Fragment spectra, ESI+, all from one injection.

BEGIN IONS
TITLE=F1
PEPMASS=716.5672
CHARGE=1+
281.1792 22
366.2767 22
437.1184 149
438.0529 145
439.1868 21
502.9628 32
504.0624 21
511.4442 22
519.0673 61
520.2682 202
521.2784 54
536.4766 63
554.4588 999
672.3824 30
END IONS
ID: Best ion formula, uncertain: C40H78NO9+. This scan alone may not settle the call. Estimated probability 0.71. It comes off at 2941 s. CE 35.

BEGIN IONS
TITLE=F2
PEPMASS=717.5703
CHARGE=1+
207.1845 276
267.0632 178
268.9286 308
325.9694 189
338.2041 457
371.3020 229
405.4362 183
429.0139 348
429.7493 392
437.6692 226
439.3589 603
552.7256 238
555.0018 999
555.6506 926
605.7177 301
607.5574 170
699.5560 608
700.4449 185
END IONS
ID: Best ion formula, uncertain: C40H78NO9+. The selected precursor is its M+1 isotope peak. It comes off at 2941 s. CE 35.

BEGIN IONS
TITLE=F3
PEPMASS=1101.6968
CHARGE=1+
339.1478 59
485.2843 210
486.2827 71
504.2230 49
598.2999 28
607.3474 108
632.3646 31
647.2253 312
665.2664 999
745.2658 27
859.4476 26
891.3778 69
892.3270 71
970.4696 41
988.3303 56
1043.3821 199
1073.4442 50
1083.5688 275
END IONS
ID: Tentatively Aureobasidin A, CCC(C)C1NC(=O)C2CCCN2C(=O)C(Cc2ccccc2)N(C)C(=O)C(Cc2ccccc2)NC(=O)C(C(C)C)N(C)C(=O)C(C(C)CC)OC(=O)C(C(C)(C)O)N(C)C(=O)C(CC(C)C)NC(=O)C(C(C)C)N(C)C1=O or a related isomer (C60H92N8O11, [M+H]+). This scan alone may not settle the call. Estimated probability 0.58. It comes off at 2942 s. CE 35.
Structure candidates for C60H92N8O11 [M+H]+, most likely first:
- Aureobasidin A, CCC(C)C1NC(=O)C2CCCN2C(=O)C(Cc2ccccc2)N(C)C(=O)C(Cc2ccccc2)NC(=O)C(C(C)C)N(C)C(=O)C(C(C)CC)OC(=O)C(C(C)(C)O)N(C)C(=O)C(CC(C)C)NC(=O)C(C(C)C)N(C)C1=O: 58%
- CCC(C)C1OC(=O)C(C(C)(C)O)N(C)C(=O)C(CC(C)C)NC(=O)C(C(C)C)N(C)C(=O)C(CC(C)C)NC(=O)C2CCCN2C(=O)C(Cc2ccccc2)N(C)C(=O)C(Cc2ccccc2)NC(=O)C(C(C)C)N(C)C1=O: 4%
- something else: 38%

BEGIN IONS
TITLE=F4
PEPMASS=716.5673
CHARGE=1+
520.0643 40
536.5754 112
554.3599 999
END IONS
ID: Best ion formula, uncertain: C40H78NO9+. This scan alone may not settle the call. Much of the strong signal is not assigned to this ion. It comes off at 2942 s. CE 35.

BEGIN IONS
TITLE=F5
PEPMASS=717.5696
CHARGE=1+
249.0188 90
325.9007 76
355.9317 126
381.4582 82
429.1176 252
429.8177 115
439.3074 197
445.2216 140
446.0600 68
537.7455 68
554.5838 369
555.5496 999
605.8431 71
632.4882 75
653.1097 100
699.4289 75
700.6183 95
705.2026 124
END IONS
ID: Tentatively the lipid HexCer 34:0;O4 (C40H79NO10, [M+H-H2O]+). The selected precursor is its M+1 isotope peak. Estimated probability 0.68. It comes off at 2943 s. CE 35.

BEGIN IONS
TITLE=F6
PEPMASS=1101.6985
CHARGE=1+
339.2053 61
372.3079 22
391.2518 27
485.3099 193
486.2821 66
504.1390 23
598.2776 32
607.3188 97
619.4979 32
632.2246 27
647.3593 370
665.2704 999
891.4633 78 C45H63N8O11+
892.4095 45
970.4767 65
988.3810 48
1043.4253 187
1083.5576 349
END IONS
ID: Tentatively Aureobasidin A, CCC(C)C1NC(=O)C2CCCN2C(=O)C(Cc2ccccc2)N(C)C(=O)C(Cc2ccccc2)NC(=O)C(C(C)C)N(C)C(=O)C(C(C)CC)OC(=O)C(C(C)(C)O)N(C)C(=O)C(CC(C)C)NC(=O)C(C(C)C)N(C)C1=O or a related isomer (C60H92N8O11, [M+H]+). Estimated probability 0.56. It comes off at 2943 s. CE 35.
Structure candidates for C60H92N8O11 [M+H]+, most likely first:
- Aureobasidin A, CCC(C)C1NC(=O)C2CCCN2C(=O)C(Cc2ccccc2)N(C)C(=O)C(Cc2ccccc2)NC(=O)C(C(C)C)N(C)C(=O)C(C(C)CC)OC(=O)C(C(C)(C)O)N(C)C(=O)C(CC(C)C)NC(=O)C(C(C)C)N(C)C1=O: 56%
- something else: 44%

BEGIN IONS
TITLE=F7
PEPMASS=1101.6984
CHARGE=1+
339.2966 42 C16H35N8+
372.2703 40
485.3344 250
486.3373 77
504.3058 46
514.2587 58
607.3405 117
647.3514 315
664.6702 32
665.3063 999
745.3354 33
891.4860 79 C47H67N6O11+
892.4905 42
970.3293 84
988.3394 41
1043.4783 138
1073.6077 47
1083.5182 330
END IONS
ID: Tentatively Aureobasidin A, CCC(C)C1NC(=O)C2CCCN2C(=O)C(Cc2ccccc2)N(C)C(=O)C(Cc2ccccc2)NC(=O)C(C(C)C)N(C)C(=O)C(C(C)CC)OC(=O)C(C(C)(C)O)N(C)C(=O)C(CC(C)C)NC(=O)C(C(C)C)N(C)C1=O or a related isomer (C60H92N8O11, [M+H]+). This scan alone may not settle the call. Estimated probability 0.58. It comes off at 2945 s. CE 35.
Structure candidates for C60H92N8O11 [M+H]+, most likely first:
- Aureobasidin A, CCC(C)C1NC(=O)C2CCCN2C(=O)C(Cc2ccccc2)N(C)C(=O)C(Cc2ccccc2)NC(=O)C(C(C)C)N(C)C(=O)C(C(C)CC)OC(=O)C(C(C)(C)O)N(C)C(=O)C(CC(C)C)NC(=O)C(C(C)C)N(C)C1=O: 58%
- CCC(C)C1OC(=O)C(C(C)(C)O)N(C)C(=O)C(CC(C)C)NC(=O)C(C(C)C)N(C)C(=O)C(CC(C)C)NC(=O)C2CCCN2C(=O)C(Cc2ccccc2)N(C)C(=O)C(Cc2ccccc2)NC(=O)C(C(C)C)N(C)C1=O: 4%
- something else: 38%

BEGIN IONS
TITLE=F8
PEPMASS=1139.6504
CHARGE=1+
1010.5840 38
1081.5728 999 C56H82KN8O11+ (C4H10 lost)
1082.6073 25
1111.6808 31
1121.0531 34
1121.6656 362
END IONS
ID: Tentatively Aureobasidin A, CCC(C)C1NC(=O)C2CCCN2C(=O)C(Cc2ccccc2)N(C)C(=O)C(Cc2ccccc2)NC(=O)C(C(C)C)N(C)C(=O)C(C(C)CC)OC(=O)C(C(C)(C)O)N(C)C(=O)C(CC(C)C)NC(=O)C(C(C)C)N(C)C1=O or a related isomer (C60H92N8O11, [M+K]+). This ion alone may not settle the call. Estimated probability 0.51. It comes off at 2947 s. CE 35.

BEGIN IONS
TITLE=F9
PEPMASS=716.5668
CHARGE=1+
294.9736 33
370.8966 25
421.2534 33
430.3412 34
437.5042 61 C31H65+
446.3804 20
448.4994 43
498.9774 39
500.3797 22
519.7543 41
536.5110 183
554.4153 999
644.3830 27
653.4595 23
654.3438 31
698.3799 31
699.8294 65
END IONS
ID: Best ion formula, uncertain: C40H78NO9+. Estimated probability 0.57. It comes off at 2948 s. CE 35.

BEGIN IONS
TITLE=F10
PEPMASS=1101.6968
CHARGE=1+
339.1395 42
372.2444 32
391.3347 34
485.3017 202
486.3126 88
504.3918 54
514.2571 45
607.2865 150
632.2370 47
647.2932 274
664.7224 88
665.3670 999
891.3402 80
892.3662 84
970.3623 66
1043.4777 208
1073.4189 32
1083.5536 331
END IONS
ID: Best ion formula, uncertain: C60H93N8O11+. Estimated probability 0.66. It comes off at 2949 s. CE 35.
Structure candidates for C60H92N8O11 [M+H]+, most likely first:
- Aureobasidin A, CCC(C)C1NC(=O)C2CCCN2C(=O)C(Cc2ccccc2)N(C)C(=O)C(Cc2ccccc2)NC(=O)C(C(C)C)N(C)C(=O)C(C(C)CC)OC(=O)C(C(C)(C)O)N(C)C(=O)C(CC(C)C)NC(=O)C(C(C)C)N(C)C1=O: 32%
- CCC(C)C1OC(=O)C(C(C)(C)O)N(C)C(=O)C(CC(C)C)NC(=O)C(C(C)C)N(C)C(=O)C(CC(C)C)NC(=O)C2CCCN2C(=O)C(Cc2ccccc2)N(C)C(=O)C(Cc2ccccc2)NC(=O)C(C(C)C)N(C)C1=O: 4%
- something else: 64%

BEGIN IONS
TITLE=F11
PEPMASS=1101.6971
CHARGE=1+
339.2539 64
391.1286 36
485.3273 274
486.3654 69
504.1978 47
598.2939 45
607.3438 123
647.2777 388
664.7932 83
665.4008 999
745.3163 47 C38H45N6O10+
891.3676 93
892.4113 70
970.5133 77
988.4916 41
1043.3337 177
1073.5824 49
1083.7057 319
END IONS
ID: Tentatively Aureobasidin A, CCC(C)C1NC(=O)C2CCCN2C(=O)C(Cc2ccccc2)N(C)C(=O)C(Cc2ccccc2)NC(=O)C(C(C)C)N(C)C(=O)C(C(C)CC)OC(=O)C(C(C)(C)O)N(C)C(=O)C(CC(C)C)NC(=O)C(C(C)C)N(C)C1=O or a related isomer (C60H92N8O11, [M+H]+). Likely class: Peptidomimetics. Estimated probability 0.56. It comes off at 2951 s. CE 35.
Structure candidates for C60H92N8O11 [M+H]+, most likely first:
- Aureobasidin A, CCC(C)C1NC(=O)C2CCCN2C(=O)C(Cc2ccccc2)N(C)C(=O)C(Cc2ccccc2)NC(=O)C(C(C)C)N(C)C(=O)C(C(C)CC)OC(=O)C(C(C)(C)O)N(C)C(=O)C(CC(C)C)NC(=O)C(C(C)C)N(C)C1=O: 56%
- CCC(C)C1OC(=O)C(C(C)(C)O)N(C)C(=O)C(CC(C)C)NC(=O)C(C(C)C)N(C)C(=O)C(CC(C)C)NC(=O)C2CCCN2C(=O)C(Cc2ccccc2)N(C)C(=O)C(Cc2ccccc2)NC(=O)C(C(C)C)N(C)C1=O: 11%
- CCC(C)C1NC(=O)C2CCCN2C(=O)C(Cc2ccccc2)N(C)C(=O)C(Cc2ccccc2)NC(=O)C(C(C)C)N(C)C(=O)C(C(C)CC)OC(=O)C(C(O)CC)N(C)C(=O)C(CC(C)C)NC(=O)C(C(C)C)N(C)C1=O: 5%
- CCC(C)C1N=C(O)C2CCCN2C(=O)C(C(O)c2ccccc2)N(C)C(=O)C(Cc2ccccc2)N=C(O)C(C(C)C)N(C)C(=O)C(C(C)CC)OC(=O)C(C(C)C)N(C)C(=O)C(CC(C)C)N=C(O)C(C(C)C)N(C)C1=O: 5%
- something else: 23%

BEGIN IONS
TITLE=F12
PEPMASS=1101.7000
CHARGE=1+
339.2863 56
485.3574 200
486.2051 56
504.3241 40
514.3735 31
607.3088 118
632.3777 32
647.4002 271
665.2820 999 C34H41N4O10+
834.3911 30
875.4800 31
891.4099 72
892.4072 66
970.5127 58
988.3853 38
1043.3652 154
1073.4758 29
1083.5166 317
END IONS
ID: Tentatively Aureobasidin A, CCC(C)C1NC(=O)C2CCCN2C(=O)C(Cc2ccccc2)N(C)C(=O)C(Cc2ccccc2)NC(=O)C(C(C)C)N(C)C(=O)C(C(C)CC)OC(=O)C(C(C)(C)O)N(C)C(=O)C(CC(C)C)NC(=O)C(C(C)C)N(C)C1=O or a related isomer (C60H92N8O11, [M+H]+). This scan alone may not settle the call. Estimated probability 0.52. It comes off at 2953 s. CE 35.
Structure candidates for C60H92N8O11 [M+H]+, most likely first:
- Aureobasidin A, CCC(C)C1NC(=O)C2CCCN2C(=O)C(Cc2ccccc2)N(C)C(=O)C(Cc2ccccc2)NC(=O)C(C(C)C)N(C)C(=O)C(C(C)CC)OC(=O)C(C(C)(C)O)N(C)C(=O)C(CC(C)C)NC(=O)C(C(C)C)N(C)C1=O: 52%
- CCC(C)C1OC(=O)C(C(C)(C)O)N(C)C(=O)C(CC(C)C)NC(=O)C(C(C)C)N(C)C(=O)C(CC(C)C)NC(=O)C2CCCN2C(=O)C(Cc2ccccc2)N(C)C(=O)C(Cc2ccccc2)NC(=O)C(C(C)C)N(C)C1=O: 9%
- CCC(C)C1NC(=O)C2CCCN2C(=O)C(Cc2ccccc2)N(C)C(=O)C(Cc2ccccc2)NC(=O)C(C(C)C)N(C)C(=O)C(C(C)CC)OC(=O)C(C(O)CC)N(C)C(=O)C(CC(C)C)NC(=O)C(C(C)C)N(C)C1=O: 4%
- CCC(C)C1N=C(O)C2CCCN2C(=O)C(C(O)c2ccccc2)N(C)C(=O)C(Cc2ccccc2)N=C(O)C(C(C)C)N(C)C(=O)C(C(C)CC)OC(=O)C(C(C)C)N(C)C(=O)C(CC(C)C)N=C(O)C(C(C)C)N(C)C1=O: 4%
- something else: 31%

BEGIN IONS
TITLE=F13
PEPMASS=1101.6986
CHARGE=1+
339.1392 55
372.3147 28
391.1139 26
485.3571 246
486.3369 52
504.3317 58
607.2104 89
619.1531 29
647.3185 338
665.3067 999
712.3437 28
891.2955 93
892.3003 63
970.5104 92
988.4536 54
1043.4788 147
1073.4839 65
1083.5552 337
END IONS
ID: Tentatively Aureobasidin A, CCC(C)C1NC(=O)C2CCCN2C(=O)C(Cc2ccccc2)N(C)C(=O)C(Cc2ccccc2)NC(=O)C(C(C)C)N(C)C(=O)C(C(C)CC)OC(=O)C(C(C)(C)O)N(C)C(=O)C(CC(C)C)NC(=O)C(C(C)C)N(C)C1=O or a related isomer (C60H92N8O11, [M+H]+). This scan alone may not settle the call. Estimated probability 0.52. It comes off at 2954 s. CE 35.
Structure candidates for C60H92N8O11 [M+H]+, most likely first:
- Aureobasidin A, CCC(C)C1NC(=O)C2CCCN2C(=O)C(Cc2ccccc2)N(C)C(=O)C(Cc2ccccc2)NC(=O)C(C(C)C)N(C)C(=O)C(C(C)CC)OC(=O)C(C(C)(C)O)N(C)C(=O)C(CC(C)C)NC(=O)C(C(C)C)N(C)C1=O: 52%
- CCC(C)C1OC(=O)C(C(C)(C)O)N(C)C(=O)C(CC(C)C)NC(=O)C(C(C)C)N(C)C(=O)C(CC(C)C)NC(=O)C2CCCN2C(=O)C(Cc2ccccc2)N(C)C(=O)C(Cc2ccccc2)NC(=O)C(C(C)C)N(C)C1=O: 9%
- CCC(C)C1NC(=O)C2CCCN2C(=O)C(Cc2ccccc2)N(C)C(=O)C(Cc2ccccc2)NC(=O)C(C(C)C)N(C)C(=O)C(C(C)CC)OC(=O)C(C(O)CC)N(C)C(=O)C(CC(C)C)NC(=O)C(C(C)C)N(C)C1=O: 4%
- CCC(C)C1N=C(O)C2CCCN2C(=O)C(C(O)c2ccccc2)N(C)C(=O)C(Cc2ccccc2)N=C(O)C(C(C)C)N(C)C(=O)C(C(C)CC)OC(=O)C(C(C)C)N(C)C(=O)C(CC(C)C)N=C(O)C(C(C)C)N(C)C1=O: 4%
- something else: 31%

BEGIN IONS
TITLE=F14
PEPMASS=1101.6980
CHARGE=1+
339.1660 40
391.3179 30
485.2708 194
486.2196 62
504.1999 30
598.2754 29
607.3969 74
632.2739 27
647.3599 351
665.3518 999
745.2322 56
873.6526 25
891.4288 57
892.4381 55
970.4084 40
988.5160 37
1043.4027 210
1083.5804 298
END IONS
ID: Tentatively Aureobasidin A, CCC(C)C1NC(=O)C2CCCN2C(=O)C(Cc2ccccc2)N(C)C(=O)C(Cc2ccccc2)NC(=O)C(C(C)C)N(C)C(=O)C(C(C)CC)OC(=O)C(C(C)(C)O)N(C)C(=O)C(CC(C)C)NC(=O)C(C(C)C)N(C)C1=O or a related isomer (C60H92N8O11, [M+H]+). Estimated probability 0.56. It comes off at 2956 s. CE 35.
Structure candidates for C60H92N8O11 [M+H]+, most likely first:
- Aureobasidin A, CCC(C)C1NC(=O)C2CCCN2C(=O)C(Cc2ccccc2)N(C)C(=O)C(Cc2ccccc2)NC(=O)C(C(C)C)N(C)C(=O)C(C(C)CC)OC(=O)C(C(C)(C)O)N(C)C(=O)C(CC(C)C)NC(=O)C(C(C)C)N(C)C1=O: 56%
- something else: 44%

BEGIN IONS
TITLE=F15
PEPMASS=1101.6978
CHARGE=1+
339.1944 56
391.2959 56
485.2068 154
486.2847 41
504.3261 48
514.2886 28
607.3455 104
632.2760 41
647.2919 281
665.2363 999 C30H33N8O10+
745.3295 30
891.1058 46
892.3229 40
970.4028 33
988.4017 31
1043.3263 167
1073.4552 38
1083.5944 324
END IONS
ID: Tentatively Aureobasidin A, CCC(C)C1NC(=O)C2CCCN2C(=O)C(Cc2ccccc2)N(C)C(=O)C(Cc2ccccc2)NC(=O)C(C(C)C)N(C)C(=O)C(C(C)CC)OC(=O)C(C(C)(C)O)N(C)C(=O)C(CC(C)C)NC(=O)C(C(C)C)N(C)C1=O or a related isomer (C60H92N8O11, [M+H]+). This scan alone may not settle the call. Estimated probability 0.52. It comes off at 2958 s. CE 35.
Structure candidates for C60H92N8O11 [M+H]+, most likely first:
- Aureobasidin A, CCC(C)C1NC(=O)C2CCCN2C(=O)C(Cc2ccccc2)N(C)C(=O)C(Cc2ccccc2)NC(=O)C(C(C)C)N(C)C(=O)C(C(C)CC)OC(=O)C(C(C)(C)O)N(C)C(=O)C(CC(C)C)NC(=O)C(C(C)C)N(C)C1=O: 52%
- CCC(C)C1OC(=O)C(C(C)(C)O)N(C)C(=O)C(CC(C)C)NC(=O)C(C(C)C)N(C)C(=O)C(CC(C)C)NC(=O)C2CCCN2C(=O)C(Cc2ccccc2)N(C)C(=O)C(Cc2ccccc2)NC(=O)C(C(C)C)N(C)C1=O: 8%
- CCC(C)C1NC(=O)C2CCCN2C(=O)C(Cc2ccccc2)N(C)C(=O)C(Cc2ccccc2)NC(=O)C(C(C)C)N(C)C(=O)C(C(C)CC)OC(=O)C(C(O)CC)N(C)C(=O)C(CC(C)C)NC(=O)C(C(C)C)N(C)C1=O: 4%
- CCC(C)C1NC(=O)C2CCCN2C(=O)C(Cc2ccccc2)N(C)C(=O)C(Cc2ccccc2)NC(=O)C(C(C)C)N(C)C(=O)C(C(C)CC)OC(=O)C(C(C)CO)N(C)C(=O)C(CC(C)C)NC(=O)C(C(C)C)N(C)C1=O: 3%
- something else: 33%

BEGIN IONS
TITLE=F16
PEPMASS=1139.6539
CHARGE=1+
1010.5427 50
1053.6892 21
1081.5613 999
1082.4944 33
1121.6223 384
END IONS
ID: Best ion formula, uncertain: C60H92KN8O11+. This ion alone may not settle the call. Much of the strong signal is not assigned to this ion. It comes off at 2958 s. CE 35.

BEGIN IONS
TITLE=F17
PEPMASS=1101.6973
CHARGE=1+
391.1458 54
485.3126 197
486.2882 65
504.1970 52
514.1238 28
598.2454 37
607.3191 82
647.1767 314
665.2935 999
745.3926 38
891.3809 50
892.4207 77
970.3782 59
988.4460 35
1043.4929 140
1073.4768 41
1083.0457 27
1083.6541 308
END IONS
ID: Tentatively Aureobasidin A, CCC(C)C1NC(=O)C2CCCN2C(=O)C(Cc2ccccc2)N(C)C(=O)C(Cc2ccccc2)NC(=O)C(C(C)C)N(C)C(=O)C(C(C)CC)OC(=O)C(C(C)(C)O)N(C)C(=O)C(CC(C)C)NC(=O)C(C(C)C)N(C)C1=O or a related isomer (C60H92N8O11, [M+H]+). This scan alone may not settle the call. Estimated probability 0.52. It comes off at 2960 s. CE 35.
Structure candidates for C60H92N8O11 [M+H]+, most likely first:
- Aureobasidin A, CCC(C)C1NC(=O)C2CCCN2C(=O)C(Cc2ccccc2)N(C)C(=O)C(Cc2ccccc2)NC(=O)C(C(C)C)N(C)C(=O)C(C(C)CC)OC(=O)C(C(C)(C)O)N(C)C(=O)C(CC(C)C)NC(=O)C(C(C)C)N(C)C1=O: 52%
- CCC(C)C1OC(=O)C(C(C)(C)O)N(C)C(=O)C(CC(C)C)NC(=O)C(C(C)C)N(C)C(=O)C(CC(C)C)NC(=O)C2CCCN2C(=O)C(Cc2ccccc2)N(C)C(=O)C(Cc2ccccc2)NC(=O)C(C(C)C)N(C)C1=O: 9%
- CCC(C)C1NC(=O)C2CCCN2C(=O)C(Cc2ccccc2)N(C)C(=O)C(Cc2ccccc2)NC(=O)C(C(C)C)N(C)C(=O)C(C(C)CC)OC(=O)C(C(O)CC)N(C)C(=O)C(CC(C)C)NC(=O)C(C(C)C)N(C)C1=O: 5%
- CCC(C)C1N=C(O)C2CCCN2C(=O)C(C(O)c2ccccc2)N(C)C(=O)C(Cc2ccccc2)N=C(O)C(C(C)C)N(C)C(=O)C(C(C)CC)OC(=O)C(C(C)C)N(C)C(=O)C(CC(C)C)N=C(O)C(C(C)C)N(C)C1=O: 4%
- something else: 30%

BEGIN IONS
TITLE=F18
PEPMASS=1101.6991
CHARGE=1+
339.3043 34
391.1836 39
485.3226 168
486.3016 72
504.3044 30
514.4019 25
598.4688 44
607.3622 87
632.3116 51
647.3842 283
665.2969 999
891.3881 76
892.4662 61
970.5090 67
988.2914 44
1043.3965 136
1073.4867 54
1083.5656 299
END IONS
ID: Tentatively Aureobasidin A, CCC(C)C1NC(=O)C2CCCN2C(=O)C(Cc2ccccc2)N(C)C(=O)C(Cc2ccccc2)NC(=O)C(C(C)C)N(C)C(=O)C(C(C)CC)OC(=O)C(C(C)(C)O)N(C)C(=O)C(CC(C)C)NC(=O)C(C(C)C)N(C)C1=O or a related isomer (C60H92N8O11, [M+H]+). Estimated probability 0.56. It comes off at 2962 s. CE 35.
Structure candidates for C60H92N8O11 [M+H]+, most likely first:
- Aureobasidin A, CCC(C)C1NC(=O)C2CCCN2C(=O)C(Cc2ccccc2)N(C)C(=O)C(Cc2ccccc2)NC(=O)C(C(C)C)N(C)C(=O)C(C(C)CC)OC(=O)C(C(C)(C)O)N(C)C(=O)C(CC(C)C)NC(=O)C(C(C)C)N(C)C1=O: 56%
- something else: 44%

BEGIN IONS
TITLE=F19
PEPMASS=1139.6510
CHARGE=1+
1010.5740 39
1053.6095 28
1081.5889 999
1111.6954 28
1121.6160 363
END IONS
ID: Likely Aureobasidin A, CCC(C)C1NC(=O)C2CCCN2C(=O)C(Cc2ccccc2)N(C)C(=O)C(Cc2ccccc2)NC(=O)C(C(C)C)N(C)C(=O)C(C(C)CC)OC(=O)C(C(C)(C)O)N(C)C(=O)C(CC(C)C)NC(=O)C(C(C)C)N(C)C1=O or a close isomer (C60H92N8O11, [M+K]+). This ion alone may not settle the call. Estimated probability 0.75. It comes off at 2963 s. CE 35.

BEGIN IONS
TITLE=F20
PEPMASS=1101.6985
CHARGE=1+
339.2775 42
485.2272 268
486.3122 60
504.2546 52
514.1869 39
598.3146 51
607.2910 79
632.3058 44
647.2579 348
665.2253 999
745.6209 38
891.3274 86
892.3291 106
970.5908 77 C55H80N5O10+ (C5H13N3O lost)
988.4053 69
1043.5697 135
1073.4604 44
1083.6362 335
END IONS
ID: Tentatively Aureobasidin A, CCC(C)C1NC(=O)C2CCCN2C(=O)C(Cc2ccccc2)N(C)C(=O)C(Cc2ccccc2)NC(=O)C(C(C)C)N(C)C(=O)C(C(C)CC)OC(=O)C(C(C)(C)O)N(C)C(=O)C(CC(C)C)NC(=O)C(C(C)C)N(C)C1=O or a related isomer (C60H92N8O11, [M+H]+). This scan alone may not settle the call. Estimated probability 0.52. It comes off at 2965 s. CE 35.
Structure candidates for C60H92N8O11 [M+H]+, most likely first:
- Aureobasidin A, CCC(C)C1NC(=O)C2CCCN2C(=O)C(Cc2ccccc2)N(C)C(=O)C(Cc2ccccc2)NC(=O)C(C(C)C)N(C)C(=O)C(C(C)CC)OC(=O)C(C(C)(C)O)N(C)C(=O)C(CC(C)C)NC(=O)C(C(C)C)N(C)C1=O: 52%
- CCC(C)C1OC(=O)C(C(C)(C)O)N(C)C(=O)C(CC(C)C)NC(=O)C(C(C)C)N(C)C(=O)C(CC(C)C)NC(=O)C2CCCN2C(=O)C(Cc2ccccc2)N(C)C(=O)C(Cc2ccccc2)NC(=O)C(C(C)C)N(C)C1=O: 8%
- CCC(C)C1NC(=O)C2CCCN2C(=O)C(Cc2ccccc2)N(C)C(=O)C(Cc2ccccc2)NC(=O)C(C(C)C)N(C)C(=O)C(C(C)CC)OC(=O)C(C(O)CC)N(C)C(=O)C(CC(C)C)NC(=O)C(C(C)C)N(C)C1=O: 4%
- CCC(C)C1NC(=O)C2CCCN2C(=O)C(Cc2ccccc2)N(C)C(=O)C(Cc2ccccc2)NC(=O)C(C(C)C)N(C)C(=O)C(C(C)CC)OC(=O)C(C(C)CO)N(C)C(=O)C(CC(C)C)NC(=O)C(C(C)C)N(C)C1=O: 3%
- something else: 33%

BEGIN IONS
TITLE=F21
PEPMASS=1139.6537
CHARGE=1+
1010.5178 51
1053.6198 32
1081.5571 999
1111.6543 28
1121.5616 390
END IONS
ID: Best ion formula, uncertain: C60H92KN8O11+. This ion alone may not settle the call. Much of the strong signal is not assigned to this ion. It comes off at 2965 s. CE 35.

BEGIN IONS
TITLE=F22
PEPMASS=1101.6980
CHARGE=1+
339.2094 60
391.3318 34
485.3231 167
486.3340 80
504.2289 48
607.3401 87
632.3142 36
647.2642 308
665.2286 999 C30H33N8O10+
745.3405 48
874.3038 30
875.3525 29
891.3694 78
892.2820 48
970.5505 40 C54H76N5O11+ (C6H17N3 lost)
988.3962 61
1043.5443 137
1083.6183 284
END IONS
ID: Tentatively Aureobasidin A, CCC(C)C1NC(=O)C2CCCN2C(=O)C(Cc2ccccc2)N(C)C(=O)C(Cc2ccccc2)NC(=O)C(C(C)C)N(C)C(=O)C(C(C)CC)OC(=O)C(C(C)(C)O)N(C)C(=O)C(CC(C)C)NC(=O)C(C(C)C)N(C)C1=O or a related isomer (C60H92N8O11, [M+H]+). This scan alone may not settle the call. Estimated probability 0.52. It comes off at 2967 s. CE 35.
Structure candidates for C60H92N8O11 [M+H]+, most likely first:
- Aureobasidin A, CCC(C)C1NC(=O)C2CCCN2C(=O)C(Cc2ccccc2)N(C)C(=O)C(Cc2ccccc2)NC(=O)C(C(C)C)N(C)C(=O)C(C(C)CC)OC(=O)C(C(C)(C)O)N(C)C(=O)C(CC(C)C)NC(=O)C(C(C)C)N(C)C1=O: 52%
- CCC(C)C1OC(=O)C(C(C)(C)O)N(C)C(=O)C(CC(C)C)NC(=O)C(C(C)C)N(C)C(=O)C(CC(C)C)NC(=O)C2CCCN2C(=O)C(Cc2ccccc2)N(C)C(=O)C(Cc2ccccc2)NC(=O)C(C(C)C)N(C)C1=O: 8%
- CCC(C)C1NC(=O)C2CCCN2C(=O)C(Cc2ccccc2)N(C)C(=O)C(Cc2ccccc2)NC(=O)C(C(C)C)N(C)C(=O)C(C(C)CC)OC(=O)C(C(O)CC)N(C)C(=O)C(CC(C)C)NC(=O)C(C(C)C)N(C)C1=O: 4%
- CCC(C)C1NC(=O)C2CCCN2C(=O)C(Cc2ccccc2)N(C)C(=O)C(Cc2ccccc2)NC(=O)C(C(C)C)N(C)C(=O)C(C(C)CC)OC(=O)C(C(C)CO)N(C)C(=O)C(CC(C)C)NC(=O)C(C(C)C)N(C)C1=O: 3%
- something else: 33%

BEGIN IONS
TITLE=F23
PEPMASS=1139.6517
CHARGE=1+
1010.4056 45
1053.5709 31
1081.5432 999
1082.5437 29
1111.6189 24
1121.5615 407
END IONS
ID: Best ion formula, uncertain: C60H92KN8O11+. This ion alone may not settle the call. Much of the strong signal is not assigned to this ion. It comes off at 2967 s. CE 35.

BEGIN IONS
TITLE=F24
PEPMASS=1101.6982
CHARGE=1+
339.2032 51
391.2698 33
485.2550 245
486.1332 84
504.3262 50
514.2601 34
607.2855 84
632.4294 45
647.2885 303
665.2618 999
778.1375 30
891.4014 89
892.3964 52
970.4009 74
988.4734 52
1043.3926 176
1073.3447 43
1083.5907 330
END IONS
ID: Tentatively Aureobasidin A, CCC(C)C1NC(=O)C2CCCN2C(=O)C(Cc2ccccc2)N(C)C(=O)C(Cc2ccccc2)NC(=O)C(C(C)C)N(C)C(=O)C(C(C)CC)OC(=O)C(C(C)(C)O)N(C)C(=O)C(CC(C)C)NC(=O)C(C(C)C)N(C)C1=O or a related isomer (C60H92N8O11, [M+H]+). This scan alone may not settle the call. Estimated probability 0.52. It comes off at 2968 s. CE 35.
Structure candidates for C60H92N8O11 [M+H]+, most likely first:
- Aureobasidin A, CCC(C)C1NC(=O)C2CCCN2C(=O)C(Cc2ccccc2)N(C)C(=O)C(Cc2ccccc2)NC(=O)C(C(C)C)N(C)C(=O)C(C(C)CC)OC(=O)C(C(C)(C)O)N(C)C(=O)C(CC(C)C)NC(=O)C(C(C)C)N(C)C1=O: 52%
- CCC(C)C1OC(=O)C(C(C)(C)O)N(C)C(=O)C(CC(C)C)NC(=O)C(C(C)C)N(C)C(=O)C(CC(C)C)NC(=O)C2CCCN2C(=O)C(Cc2ccccc2)N(C)C(=O)C(Cc2ccccc2)NC(=O)C(C(C)C)N(C)C1=O: 8%
- CCC(C)C1NC(=O)C2CCCN2C(=O)C(Cc2ccccc2)N(C)C(=O)C(Cc2ccccc2)NC(=O)C(C(C)C)N(C)C(=O)C(C(C)CC)OC(=O)C(C(O)CC)N(C)C(=O)C(CC(C)C)NC(=O)C(C(C)C)N(C)C1=O: 4%
- CCC(C)C1NC(=O)C2CCCN2C(=O)C(Cc2ccccc2)N(C)C(=O)C(Cc2ccccc2)NC(=O)C(C(C)C)N(C)C(=O)C(C(C)CC)OC(=O)C(C(C)CO)N(C)C(=O)C(CC(C)C)NC(=O)C(C(C)C)N(C)C1=O: 3%
- something else: 33%

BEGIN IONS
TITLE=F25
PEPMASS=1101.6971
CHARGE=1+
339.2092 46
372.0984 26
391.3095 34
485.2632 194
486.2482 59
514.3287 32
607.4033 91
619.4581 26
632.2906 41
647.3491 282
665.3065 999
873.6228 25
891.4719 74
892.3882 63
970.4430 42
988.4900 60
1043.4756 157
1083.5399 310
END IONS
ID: Tentatively Aureobasidin A, CCC(C)C1NC(=O)C2CCCN2C(=O)C(Cc2ccccc2)N(C)C(=O)C(Cc2ccccc2)NC(=O)C(C(C)C)N(C)C(=O)C(C(C)CC)OC(=O)C(C(C)(C)O)N(C)C(=O)C(CC(C)C)NC(=O)C(C(C)C)N(C)C1=O or a related isomer (C60H92N8O11, [M+H]+). This scan alone may not settle the call. Estimated probability 0.52. It comes off at 2970 s. CE 35.
Structure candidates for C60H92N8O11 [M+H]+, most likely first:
- Aureobasidin A, CCC(C)C1NC(=O)C2CCCN2C(=O)C(Cc2ccccc2)N(C)C(=O)C(Cc2ccccc2)NC(=O)C(C(C)C)N(C)C(=O)C(C(C)CC)OC(=O)C(C(C)(C)O)N(C)C(=O)C(CC(C)C)NC(=O)C(C(C)C)N(C)C1=O: 52%
- CCC(C)C1OC(=O)C(C(C)(C)O)N(C)C(=O)C(CC(C)C)NC(=O)C(C(C)C)N(C)C(=O)C(CC(C)C)NC(=O)C2CCCN2C(=O)C(Cc2ccccc2)N(C)C(=O)C(Cc2ccccc2)NC(=O)C(C(C)C)N(C)C1=O: 4%
- something else: 44%

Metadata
Species named by the depositors: Brassica oleracea var. capitata
Instrument: LTQ-FT (Thermo Fisher Scientific)
This injection: organism: Brassica oleracea var. capitata; tissue: leaf; cultivar: T-767
Title: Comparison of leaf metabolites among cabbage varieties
